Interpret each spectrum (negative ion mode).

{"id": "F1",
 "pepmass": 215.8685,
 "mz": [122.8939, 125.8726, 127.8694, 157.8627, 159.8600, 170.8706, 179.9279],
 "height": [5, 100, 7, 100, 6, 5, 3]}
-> Likely inorganic or metal-containing ion. Observed at 47 s. Energy setting: 25.

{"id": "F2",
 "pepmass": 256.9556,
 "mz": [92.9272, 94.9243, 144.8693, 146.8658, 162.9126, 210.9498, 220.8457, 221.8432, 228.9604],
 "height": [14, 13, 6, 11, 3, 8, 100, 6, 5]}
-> Likely inorganic or metal-containing ion. The spectrum may be mixed. Observed at 47 s. Energy setting: 25.

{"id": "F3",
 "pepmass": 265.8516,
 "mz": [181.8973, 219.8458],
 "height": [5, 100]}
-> Likely inorganic or metal-containing ion. Observed at 47 s. Energy setting: 25.

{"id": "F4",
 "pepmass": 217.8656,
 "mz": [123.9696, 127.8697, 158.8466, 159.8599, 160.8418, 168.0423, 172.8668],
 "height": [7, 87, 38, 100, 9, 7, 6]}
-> Likely inorganic or metal-containing ion. Observed at 47 s. Energy setting: 25.

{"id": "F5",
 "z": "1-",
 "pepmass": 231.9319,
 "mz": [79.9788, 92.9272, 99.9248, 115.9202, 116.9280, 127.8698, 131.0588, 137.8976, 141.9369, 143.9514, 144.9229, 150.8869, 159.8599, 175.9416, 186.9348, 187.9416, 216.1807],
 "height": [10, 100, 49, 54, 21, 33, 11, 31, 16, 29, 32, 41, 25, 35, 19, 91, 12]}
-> Likely inorganic or metal-containing ion. Observed at 47 s. Energy setting: 25.

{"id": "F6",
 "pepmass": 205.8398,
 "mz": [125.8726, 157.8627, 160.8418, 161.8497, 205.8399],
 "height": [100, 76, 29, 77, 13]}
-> Likely inorganic or metal-containing ion. Observed at 47 s. Energy setting: 25.

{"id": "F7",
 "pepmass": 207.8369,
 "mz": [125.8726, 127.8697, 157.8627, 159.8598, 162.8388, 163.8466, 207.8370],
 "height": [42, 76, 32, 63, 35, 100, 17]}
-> Likely inorganic or metal-containing ion. Observed at 47 s. Energy setting: 25.

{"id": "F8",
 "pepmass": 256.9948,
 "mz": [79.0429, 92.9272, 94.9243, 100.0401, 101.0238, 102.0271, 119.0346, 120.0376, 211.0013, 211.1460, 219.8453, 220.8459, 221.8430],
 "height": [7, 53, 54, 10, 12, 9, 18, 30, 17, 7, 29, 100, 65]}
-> Likely inorganic or metal-containing ion. The spectrum may be mixed. Observed at 48 s. Energy setting: 25.

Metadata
Sample origin: Homo sapiens
Acquired on: ABI Sciex 6600 TripleTOF
Preparation in this study: Cells washed with PBS, extracted with cold methanol/acetonitrile (1:1), dried, redissolved in acetonitrile/water; HILIC (BEH Amide) with ammonium acetate/hydroxide and acetonitrile gradient; AB Sciex 6600 TripleTOF, positive and negative modes.
Material: Cultured cells
Strain: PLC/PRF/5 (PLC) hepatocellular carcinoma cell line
Genotype: circLARP2 knockout
Run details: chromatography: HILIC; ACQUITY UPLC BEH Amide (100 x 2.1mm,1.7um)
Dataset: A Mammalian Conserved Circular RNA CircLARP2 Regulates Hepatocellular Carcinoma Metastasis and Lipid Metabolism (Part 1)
